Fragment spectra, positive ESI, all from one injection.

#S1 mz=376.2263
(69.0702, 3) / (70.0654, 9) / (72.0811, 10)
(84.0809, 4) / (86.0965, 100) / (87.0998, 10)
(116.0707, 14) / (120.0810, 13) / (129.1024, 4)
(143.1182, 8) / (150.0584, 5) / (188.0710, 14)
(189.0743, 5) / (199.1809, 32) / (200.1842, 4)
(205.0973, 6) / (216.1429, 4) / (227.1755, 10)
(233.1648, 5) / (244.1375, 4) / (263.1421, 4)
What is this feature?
Tentatively Leu-Ile-Met, CCC(C)C(NC(=O)C(N)CC(C)C)C(=O)NC(CCSC)C(=O)O or a related isomer (C17H33N3O4S, [M+H]+). (p = 0.52). Eluted at 155 s.
Fragment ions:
  70.0654: C4H8N+
  72.0811: C4H10N+
  84.0809: C5H10N+
  86.0965: C5H12N+
  116.0707: C5H10NO2+
  120.0810: C8H10N+
  143.1182: C7H15N2O+
  150.0584: C5H12NO2S+
  188.0710: C11H10NO2+
  199.1809: C11H23N2O+
  205.0973: C11H13N2O2+
  227.1755: C12H23N2O2+
  233.1648: C14H21N2O+

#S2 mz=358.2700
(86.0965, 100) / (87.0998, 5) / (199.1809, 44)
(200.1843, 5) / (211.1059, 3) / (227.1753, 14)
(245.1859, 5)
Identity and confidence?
C18H36N3O4+; most likely C18H35N3O4 as [M+H]+. No structure assigned. (p = 0.99). Eluted at 168 s.
Ranked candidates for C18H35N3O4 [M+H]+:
  15% Leu-leu-leu, CC(C)CC(N)C(=O)NC(CC(C)C)C(=O)NC(CC(C)C)C(=O)O
  4% Ile-Ile-Ile, CCC(C)C(N)C(=O)NC(C(=O)NC(C(=O)O)C(C)CC)C(C)CC
  81% none of these
Fragment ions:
  86.0965: C5H12N+
  199.1809: C11H23N2O+
  227.1753: C12H23N2O2+
  245.1859: C12H25N2O3+

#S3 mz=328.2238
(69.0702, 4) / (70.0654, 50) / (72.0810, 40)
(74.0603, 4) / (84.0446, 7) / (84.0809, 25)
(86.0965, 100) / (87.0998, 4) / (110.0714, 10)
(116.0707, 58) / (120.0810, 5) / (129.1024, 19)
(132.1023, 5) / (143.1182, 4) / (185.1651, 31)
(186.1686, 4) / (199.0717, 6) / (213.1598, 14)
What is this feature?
Tentatively Leu-Val-Pro, CC(C)CC(N)C(=O)NC(C(=O)N1CCCC1C(=O)O)C(C)C or a related isomer (C16H29N3O4, [M+H]+). Likely class: Carboxylic acids and derivatives. (p = 0.52). Eluted at 120 s.
Ranked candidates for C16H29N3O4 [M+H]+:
  10% Ile-Val-Pro, CCC(C)C(N)C(=O)NC(C(=O)N1CCCC1C(=O)O)C(C)C
  8% Val-Ile-Pro, CCC(C)C(NC(=O)C(N)C(C)C)C(=O)N1CCCC1C(=O)O
  6% Leu-Val-Pro, CC(C)CC(N)C(=O)NC(C(=O)N1CCCC1C(=O)O)C(C)C
  4% Val-Leu-Pro, CC(C)CC(NC(=O)C(N)C(C)C)C(=O)N1CCCC1C(=O)O
  72% none of these
Fragment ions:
  70.0654: C4H8N+
  72.0810: C4H10N+
  84.0446: C4H6NO+
  84.0809: C5H10N+
  86.0965: C5H12N+
  110.0714: C5H8N3+
  116.0707: C5H10NO2+
  120.0810: C8H10N+
  129.1024: C6H13N2O+
  132.1023: C6H14NO2+
  185.1651: C10H21N2O+
  199.0717: C8H11N2O4+
  213.1598: C11H21N2O2+

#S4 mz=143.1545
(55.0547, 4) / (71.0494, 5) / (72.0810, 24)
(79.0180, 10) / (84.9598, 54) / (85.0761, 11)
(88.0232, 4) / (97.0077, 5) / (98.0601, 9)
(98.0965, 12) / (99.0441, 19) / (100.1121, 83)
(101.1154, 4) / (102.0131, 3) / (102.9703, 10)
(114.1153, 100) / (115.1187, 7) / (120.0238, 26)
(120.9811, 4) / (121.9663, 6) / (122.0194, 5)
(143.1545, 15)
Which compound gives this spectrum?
C8H19N2+; most likely C8H18N2 as [M+H]+. No structure assigned. (p = 0.84). Eluted at 178 s.
Fragment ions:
  72.0810: C4H10N+
  85.0761: C4H9N2+
  98.0965: C6H12N+
  100.1121: C6H14N+
  143.1545: C8H19N2+ (precursor)

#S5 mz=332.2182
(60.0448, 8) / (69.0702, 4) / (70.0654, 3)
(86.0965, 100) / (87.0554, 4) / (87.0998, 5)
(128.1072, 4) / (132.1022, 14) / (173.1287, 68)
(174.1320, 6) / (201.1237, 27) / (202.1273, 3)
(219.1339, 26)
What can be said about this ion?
Tentatively Leu-Ser-Ile, CCC(C)C(NC(=O)C(CO)NC(=O)C(N)CC(C)C)C(=O)O or a related isomer (C15H29N3O5, [M+H]+). (p = 0.51). Eluted at 153 s.
Ranked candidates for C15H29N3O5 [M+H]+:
  11% Ile-Ser-Ile, CCC(C)C(N)C(=O)NC(CO)C(=O)NC(C(=O)O)C(C)CC
  6% Leu-Ser-Leu, CC(C)CC(N)C(=O)NC(CO)C(=O)NC(CC(C)C)C(=O)O
  4% Ile-Ser-Leu, CCC(C)C(N)C(=O)NC(CO)C(=O)NC(CC(C)C)C(=O)O
  4% Leu-Ser-Ile, CCC(C)C(NC(=O)C(CO)NC(=O)C(N)CC(C)C)C(=O)O
  75% none of these
Fragment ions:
  60.0448: C2H6NO+
  86.0965: C5H12N+
  132.1022: C6H14NO2+
  173.1287: C8H17N2O2+
  201.1237: C9H17N2O3+
  219.1339: C9H19N2O4+

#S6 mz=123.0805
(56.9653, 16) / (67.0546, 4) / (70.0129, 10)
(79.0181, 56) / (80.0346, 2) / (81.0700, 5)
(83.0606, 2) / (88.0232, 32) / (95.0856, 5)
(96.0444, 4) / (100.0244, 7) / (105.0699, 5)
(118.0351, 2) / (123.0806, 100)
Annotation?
C8H11O+; most likely C8H10O as [M+H]+. No structure assigned. Eluted at 204 s.

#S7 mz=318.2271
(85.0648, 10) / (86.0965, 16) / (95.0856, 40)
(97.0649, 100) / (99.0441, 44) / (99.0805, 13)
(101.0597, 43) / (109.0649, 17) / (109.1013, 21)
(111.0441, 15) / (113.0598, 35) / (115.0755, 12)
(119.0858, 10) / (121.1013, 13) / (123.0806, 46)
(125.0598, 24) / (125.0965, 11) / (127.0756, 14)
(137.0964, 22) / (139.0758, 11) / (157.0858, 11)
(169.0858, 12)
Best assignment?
C16H32NO5+; most likely C16H28O5 as [M+NH4]+. No structure assigned. (p = 0.84). Eluted at 189 s.
Fragment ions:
  85.0648: C5H9O+
  95.0856: C7H11+
  97.0649: C6H9O+
  99.0441: C5H7O2+
  99.0805: C6H11O+
  101.0597: C5H9O2+
  109.0649: C7H9O+
  109.1013: C8H13+
  111.0441: C6H7O2+
  113.0598: C6H9O2+
  115.0755: C6H11O2+
  119.0858: C9H11+
  121.1013: C9H13+
  123.0806: C8H11O+
  125.0598: C7H9O2+
  125.0965: C8H13O+
  127.0756: C7H11O2+
  137.0964: C9H13O+
  139.0758: C8H11O2+
  157.0858: C8H13O3+
  169.0858: C9H13O3+

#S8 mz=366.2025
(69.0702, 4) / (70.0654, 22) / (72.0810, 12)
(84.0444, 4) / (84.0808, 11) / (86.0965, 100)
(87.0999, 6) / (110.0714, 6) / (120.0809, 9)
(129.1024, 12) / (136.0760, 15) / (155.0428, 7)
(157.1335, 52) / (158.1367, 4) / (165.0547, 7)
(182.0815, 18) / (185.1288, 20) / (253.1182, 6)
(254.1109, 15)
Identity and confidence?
Tentatively Ala-Ile-Tyr, CCC(C)C(NC(=O)C(C)N)C(=O)NC(Cc1ccc(O)cc1)C(=O)O or a related isomer (C18H27N3O5, [M+H]+). Likely class: Polypeptides. (p = 0.52). Eluted at 129 s.
Ranked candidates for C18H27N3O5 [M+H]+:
  17% Ile-Ala-Tyr, CCC(C)C(N)C(=O)NC(C)C(=O)NC(Cc1ccc(O)cc1)C(=O)O
  10% Ala-Ile-Tyr, CCC(C)C(NC(=O)C(C)N)C(=O)NC(Cc1ccc(O)cc1)C(=O)O
  6% Leu-Ala-Tyr, CC(C)CC(N)C(=O)NC(C)C(=O)NC(Cc1ccc(O)cc1)C(=O)O
  67% none of these
Fragment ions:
  70.0654: C4H8N+
  72.0810: C4H10N+
  84.0444: C4H6NO+
  84.0808: C5H10N+
  86.0965: C5H12N+
  110.0714: C5H8N3+
  120.0809: C8H10N+
  129.1024: C6H13N2O+
  136.0760: C8H10NO+
  157.1335: C8H17N2O+
  165.0547: C9H9O3+
  182.0815: C9H12NO3+
  185.1288: C9H17N2O2+
  253.1182: C12H17N2O4+

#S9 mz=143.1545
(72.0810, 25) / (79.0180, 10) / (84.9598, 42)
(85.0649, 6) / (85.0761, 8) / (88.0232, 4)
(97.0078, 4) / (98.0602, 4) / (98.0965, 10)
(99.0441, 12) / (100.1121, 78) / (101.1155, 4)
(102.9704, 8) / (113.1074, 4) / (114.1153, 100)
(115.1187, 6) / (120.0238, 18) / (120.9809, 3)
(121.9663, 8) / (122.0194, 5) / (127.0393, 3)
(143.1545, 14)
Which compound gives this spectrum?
C8H19N2+; most likely C8H18N2 as [M+H]+. No structure assigned. (p = 0.84). Eluted at 199 s.
Fragment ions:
  72.0810: C4H10N+
  85.0761: C4H9N2+
  98.0965: C6H12N+
  100.1121: C6H14N+
  143.1545: C8H19N2+ (precursor)

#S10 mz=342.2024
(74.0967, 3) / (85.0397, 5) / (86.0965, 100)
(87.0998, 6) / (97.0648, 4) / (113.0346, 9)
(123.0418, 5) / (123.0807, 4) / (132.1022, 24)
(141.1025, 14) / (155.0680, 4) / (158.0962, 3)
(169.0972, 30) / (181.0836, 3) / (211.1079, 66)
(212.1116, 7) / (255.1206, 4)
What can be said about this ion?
Best ion formula, uncertain: C16H28N3O5+. (p = 0.82). Eluted at 184 s.
Fragment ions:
  85.0397: C3H5N2O+
  86.0965: C5H12N+
  97.0648: C6H9O+
  113.0346: C4H5N2O2+
  123.0807: C8H11O+
  132.1022: C6H14NO2+
  141.1025: C7H13N2O+
  169.0972: C8H13N2O2+
  211.1079: C10H15N2O3+

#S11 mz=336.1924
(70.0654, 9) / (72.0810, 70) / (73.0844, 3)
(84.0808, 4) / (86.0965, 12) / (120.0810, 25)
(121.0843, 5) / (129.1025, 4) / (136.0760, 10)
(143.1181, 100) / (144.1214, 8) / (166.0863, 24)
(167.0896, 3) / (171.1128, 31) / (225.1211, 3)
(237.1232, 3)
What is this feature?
Tentatively Ala-Val-Phe, CC(N)C(=O)NC(C(=O)NC(Cc1ccccc1)C(=O)O)C(C)C or a related isomer (C17H25N3O4, [M+H]+). Likely class: Polypeptides. (p = 0.53). Eluted at 147 s.
Ranked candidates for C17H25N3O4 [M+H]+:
  25% Ala-Val-Phe, CC(N)C(=O)NC(C(=O)NC(Cc1ccccc1)C(=O)O)C(C)C
  7% Val-Ala-Phe, CC(NC(=O)C(N)C(C)C)C(=O)NC(Cc1ccccc1)C(=O)O
  68% none of these
Fragment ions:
  70.0654: C4H8N+
  72.0810: C4H10N+
  86.0965: C5H12N+
  120.0810: C8H10N+
  129.1025: C6H13N2O+
  136.0760: C8H10NO+
  143.1181: C7H15N2O+
  166.0863: C9H12NO2+
  171.1128: C8H15N2O2+

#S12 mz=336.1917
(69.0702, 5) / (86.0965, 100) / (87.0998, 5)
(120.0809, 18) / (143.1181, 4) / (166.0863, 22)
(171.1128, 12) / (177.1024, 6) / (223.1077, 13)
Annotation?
Tentatively Ile-Gly-Phe, CCC(C)C(N)C(=O)NCC(=O)NC(Cc1ccccc1)C(=O)O or a related isomer (C17H25N3O4, [M+H]+). Likely class: Polypeptides. (p = 0.61). Eluted at 158 s.
Ranked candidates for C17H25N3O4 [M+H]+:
  61% Ile-Gly-Phe, CCC(C)C(N)C(=O)NCC(=O)NC(Cc1ccccc1)C(=O)O
  15% Leu-Gly-Phe, CC(C)CC(N)C(=O)NCC(=O)NC(Cc1ccccc1)C(=O)O
  24% none of these
Fragment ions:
  69.0702: C5H9+
  86.0965: C5H12N+
  120.0809: C8H10N+
  143.1181: C7H15N2O+
  166.0863: C9H12NO2+
  171.1128: C8H15N2O2+
  177.1024: C10H13N2O+
  223.1077: C11H15N2O3+

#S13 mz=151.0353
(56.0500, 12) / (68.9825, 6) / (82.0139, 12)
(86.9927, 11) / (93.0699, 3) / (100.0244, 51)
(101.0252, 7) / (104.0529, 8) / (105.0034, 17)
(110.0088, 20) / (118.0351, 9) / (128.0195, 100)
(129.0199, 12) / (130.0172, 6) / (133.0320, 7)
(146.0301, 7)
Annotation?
Likely magnesium adduct ion: MgC5H7N2O2+. (p = 0.79). Eluted at 199 s.

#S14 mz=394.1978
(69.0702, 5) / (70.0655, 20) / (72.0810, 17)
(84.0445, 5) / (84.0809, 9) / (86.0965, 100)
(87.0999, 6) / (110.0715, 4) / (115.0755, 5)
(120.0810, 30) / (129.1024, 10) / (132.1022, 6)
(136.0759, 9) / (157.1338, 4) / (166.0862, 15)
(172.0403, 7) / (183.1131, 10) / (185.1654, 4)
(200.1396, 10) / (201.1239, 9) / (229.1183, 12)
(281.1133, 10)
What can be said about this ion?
C19H28N3O6+; most likely C19H27N3O6 as [M+H]+. No structure assigned. (p = 0.97). Eluted at 161 s.
Ranked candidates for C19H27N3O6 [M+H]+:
  20% Ile-Asp-Phe, CCC(C)C(N)C(=O)NC(CC(=O)O)C(=O)NC(Cc1ccccc1)C(=O)O
  11% Leu-Asp-Phe, CC(C)CC(N)C(=O)NC(CC(=O)O)C(=O)NC(Cc1ccccc1)C(=O)O
  69% none of these
Fragment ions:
  69.0702: C5H9+
  70.0655: C4H8N+
  72.0810: C4H10N+
  84.0445: C4H6NO+
  84.0809: C5H10N+
  86.0965: C5H12N+
  110.0715: C5H8N3+
  115.0755: C6H11O2+
  120.0810: C8H10N+
  129.1024: C6H13N2O+
  132.1022: C6H14NO2+
  136.0759: C8H10NO+
  157.1338: C8H17N2O+
  166.0862: C9H12NO2+
  172.0403: C10H6NO2+
  183.1131: C9H15N2O2+
  200.1396: C9H18N3O2+
  201.1239: C9H17N2O3+
  229.1183: C10H17N2O4+
  281.1133: C13H17N2O5+

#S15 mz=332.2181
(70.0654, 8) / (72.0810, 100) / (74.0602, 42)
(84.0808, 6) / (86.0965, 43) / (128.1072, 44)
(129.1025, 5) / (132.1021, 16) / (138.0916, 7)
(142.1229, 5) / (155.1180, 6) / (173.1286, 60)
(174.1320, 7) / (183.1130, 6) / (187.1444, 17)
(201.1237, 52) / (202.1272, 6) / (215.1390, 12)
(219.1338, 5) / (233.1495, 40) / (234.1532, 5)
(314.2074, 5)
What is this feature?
C15H30N3O5+; most likely C15H29N3O5 as [M+H]+. No structure assigned. (p = 0.96). Eluted at 137 s.
Ranked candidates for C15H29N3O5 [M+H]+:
  20% Thr-Val-Leu, CC(C)CC(NC(=O)C(NC(=O)C(N)C(C)O)C(C)C)C(=O)O
  14% Thr-Val-Ile, CCC(C)C(NC(=O)C(NC(=O)C(N)C(C)O)C(C)C)C(=O)O
  66% none of these
Fragment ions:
  70.0654: C4H8N+
  72.0810: C4H10N+
  74.0602: C3H8NO+
  84.0808: C5H10N+
  86.0965: C5H12N+
  128.1072: C7H14NO+
  129.1025: C6H13N2O+
  132.1021: C6H14NO2+
  138.0916: C8H12NO+
  142.1229: C8H16NO+
  155.1180: C8H15N2O+
  173.1286: C8H17N2O2+
  183.1130: C9H15N2O2+
  187.1444: C9H19N2O2+
  201.1237: C9H17N2O3+
  215.1390: C10H19N2O3+
  219.1338: C9H19N2O4+
  233.1495: C10H21N2O4+
  314.2074: C15H28N3O4+

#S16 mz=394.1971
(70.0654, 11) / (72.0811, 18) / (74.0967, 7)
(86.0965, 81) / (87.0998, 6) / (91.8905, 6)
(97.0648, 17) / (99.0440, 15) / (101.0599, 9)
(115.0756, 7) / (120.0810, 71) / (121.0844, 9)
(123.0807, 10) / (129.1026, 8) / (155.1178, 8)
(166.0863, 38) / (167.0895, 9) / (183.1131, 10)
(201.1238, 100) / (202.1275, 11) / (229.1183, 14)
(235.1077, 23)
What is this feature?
C19H28N3O6+; most likely C19H27N3O6 as [M+H]+. No structure assigned. Likely class: Polypeptides. This scan alone may not settle the call. (p = 0.89). Eluted at 175 s.
Ranked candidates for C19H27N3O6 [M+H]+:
  14% Asp-Phe-Ile, CCC(C)C(NC(=O)C(Cc1ccccc1)NC(=O)C(N)CC(=O)O)C(=O)O
  4% Asp-Ile-Phe, CCC(C)C(NC(=O)C(N)CC(=O)O)C(=O)NC(Cc1ccccc1)C(=O)O
  82% none of these
Fragment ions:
  70.0654: C4H8N+
  72.0811: C4H10N+
  74.0967: C4H12N+
  86.0965: C5H12N+
  97.0648: C6H9O+
  99.0440: C5H7O2+
  101.0599: C5H9O2+
  115.0756: C6H11O2+
  120.0810: C8H10N+
  123.0807: C8H11O+
  129.1026: C6H13N2O+
  155.1178: C8H15N2O+
  166.0863: C9H12NO2+
  183.1131: C9H15N2O2+
  201.1238: C9H17N2O3+
  229.1183: C10H17N2O4+
  235.1077: C12H15N2O3+

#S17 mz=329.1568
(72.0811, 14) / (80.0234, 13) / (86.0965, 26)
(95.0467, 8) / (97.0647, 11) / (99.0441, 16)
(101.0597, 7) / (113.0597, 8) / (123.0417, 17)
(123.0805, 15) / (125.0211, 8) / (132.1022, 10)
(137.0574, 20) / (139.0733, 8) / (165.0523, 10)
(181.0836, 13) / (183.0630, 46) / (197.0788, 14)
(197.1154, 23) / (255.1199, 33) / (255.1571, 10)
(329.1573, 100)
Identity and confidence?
Mass differences fit C2H2O3 to 255.1571, C5H8O4 to 197.1154. Low-mass fragments fit 132.1022 C6H14NO2+, 123.0805 C8H11O+, 113.0597 C6H9O2+, 101.0597 C5H9O2+, 99.0441 C5H7O2+, 97.0647 C6H9O+, 86.0965 C5H12N+, 72.0811 C4H10N+. Formula: undetermined. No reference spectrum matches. Eluted at 182 s.

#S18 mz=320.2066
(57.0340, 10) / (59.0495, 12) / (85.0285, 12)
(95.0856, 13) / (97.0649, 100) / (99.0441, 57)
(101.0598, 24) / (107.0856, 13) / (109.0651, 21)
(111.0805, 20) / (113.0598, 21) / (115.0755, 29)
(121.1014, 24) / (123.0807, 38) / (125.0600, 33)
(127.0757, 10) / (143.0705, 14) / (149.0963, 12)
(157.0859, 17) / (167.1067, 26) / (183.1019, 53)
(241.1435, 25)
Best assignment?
C15H30NO6+; most likely C15H26O6 as [M+NH4]+. No structure assigned. (p = 0.79). Eluted at 186 s.
Fragment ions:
  57.0340: C3H5O+
  59.0495: C3H7O+
  85.0285: C4H5O2+
  95.0856: C7H11+
  97.0649: C6H9O+
  99.0441: C5H7O2+
  101.0598: C5H9O2+
  107.0856: C8H11+
  109.0651: C7H9O+
  111.0805: C7H11O+
  113.0598: C6H9O2+
  115.0755: C6H11O2+
  121.1014: C9H13+
  123.0807: C8H11O+
  125.0600: C7H9O2+
  127.0757: C7H11O2+
  143.0705: C7H11O3+
  149.0963: C10H13O+
  157.0859: C8H13O3+
  167.1067: C10H15O2+
  241.1435: C13H21O4+

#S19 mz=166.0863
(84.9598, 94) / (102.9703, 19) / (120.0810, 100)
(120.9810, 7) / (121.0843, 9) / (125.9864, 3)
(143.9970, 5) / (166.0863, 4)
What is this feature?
Tentatively Phenylalanine, NC(Cc1ccccc1)C(=O)O (C9H11NO2, [M+H]+). Some main peaks are unassigned, so the spectrum may be mixed. Eluted at 181 s.

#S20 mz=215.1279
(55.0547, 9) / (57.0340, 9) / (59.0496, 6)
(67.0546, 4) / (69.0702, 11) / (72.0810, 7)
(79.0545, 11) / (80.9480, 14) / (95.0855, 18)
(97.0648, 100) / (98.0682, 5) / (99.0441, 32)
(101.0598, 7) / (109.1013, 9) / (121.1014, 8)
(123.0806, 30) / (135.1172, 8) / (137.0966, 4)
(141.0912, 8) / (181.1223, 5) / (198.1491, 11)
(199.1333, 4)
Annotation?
C11H19O4+; most likely C11H18O4 as [M+H]+. No structure assigned. (p = 0.71). Eluted at 194 s.
Fragment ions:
  55.0547: C4H7+
  57.0340: C3H5O+
  59.0496: C3H7O+
  69.0702: C5H9+
  79.0545: C6H7+
  95.0855: C7H11+
  97.0648: C6H9O+
  99.0441: C5H7O2+
  101.0598: C5H9O2+
  109.1013: C8H13+
  121.1014: C9H13+
  123.0806: C8H11O+
  135.1172: C10H15+
  137.0966: C9H13O+
  141.0912: C8H13O2+

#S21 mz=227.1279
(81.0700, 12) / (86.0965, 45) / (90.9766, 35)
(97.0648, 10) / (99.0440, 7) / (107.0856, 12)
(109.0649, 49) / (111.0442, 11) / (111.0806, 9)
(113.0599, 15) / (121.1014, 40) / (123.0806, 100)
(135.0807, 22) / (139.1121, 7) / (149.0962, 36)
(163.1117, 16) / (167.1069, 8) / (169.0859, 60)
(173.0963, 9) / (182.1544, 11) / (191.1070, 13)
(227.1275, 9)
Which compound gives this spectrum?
Mass differences fit 2 H2O to 191.1070, CH2O2 + H2O to 163.1117, C6H10O4 to 81.0700. Low-mass fragments fit 163.1117 C11H15O+, 149.0962 C10H13O+, 139.1121 C9H15O+, 135.0807 C9H11O+, 123.0806 C8H11O+, 121.1014 C9H13+, 113.0599 C6H9O2+, 111.0806 C7H11O+, 111.0442 C6H7O2+, 109.0649 C7H9O+, 107.0856 C8H11+, 99.0440 C5H7O2+, 97.0648 C6H9O+, 86.0965 C5H12N+, 81.0700 C6H9+. Formula: undetermined. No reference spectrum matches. Eluted at 187 s.

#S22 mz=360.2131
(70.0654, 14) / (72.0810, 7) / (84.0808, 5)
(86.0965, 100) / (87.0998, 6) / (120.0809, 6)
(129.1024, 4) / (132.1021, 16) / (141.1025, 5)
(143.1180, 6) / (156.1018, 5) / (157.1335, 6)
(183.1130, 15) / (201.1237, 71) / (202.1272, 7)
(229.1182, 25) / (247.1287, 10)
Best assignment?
Tentatively Leu-Asp-Ile, CCC(C)C(NC(=O)C(CC(=O)O)NC(=O)C(N)CC(C)C)C(=O)O or a related isomer (C16H29N3O6, [M+H]+). (p = 0.51). Eluted at 156 s.
Ranked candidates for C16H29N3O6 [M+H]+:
  13% Ile-Asp-Ile, CCC(C)C(N)C(=O)NC(CC(=O)O)C(=O)NC(C(=O)O)C(C)CC
  8% Leu-Asp-Ile, CCC(C)C(NC(=O)C(CC(=O)O)NC(=O)C(N)CC(C)C)C(=O)O
  6% Ile-Asp-Leu, CCC(C)C(N)C(=O)NC(CC(=O)O)C(=O)NC(CC(C)C)C(=O)O
  6% Leu-Asp-Leu, CC(C)CC(N)C(=O)NC(CC(=O)O)C(=O)NC(CC(C)C)C(=O)O
  67% none of these
Fragment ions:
  70.0654: C4H8N+
  72.0810: C4H10N+
  84.0808: C5H10N+
  86.0965: C5H12N+
  120.0809: C8H10N+
  129.1024: C6H13N2O+
  132.1021: C6H14NO2+
  141.1025: C7H13N2O+
  143.1180: C7H15N2O+
  156.1018: C8H14NO2+
  157.1335: C8H17N2O+
  183.1130: C9H15N2O2+
  201.1237: C9H17N2O3+
  229.1182: C10H17N2O4+
  247.1287: C10H19N2O5+

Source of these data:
Source: Bifidobacterium breve
MS platform: Q Exactive
Preparation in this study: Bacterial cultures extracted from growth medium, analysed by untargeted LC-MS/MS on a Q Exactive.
Strain: G001025175 | Bifidobacterium breve EX336960VC19
Material: bacterial culture
Treatment: bile acids added
Time: 72 h
Title: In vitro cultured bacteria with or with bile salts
Tags: Bile acids, Mono-culture
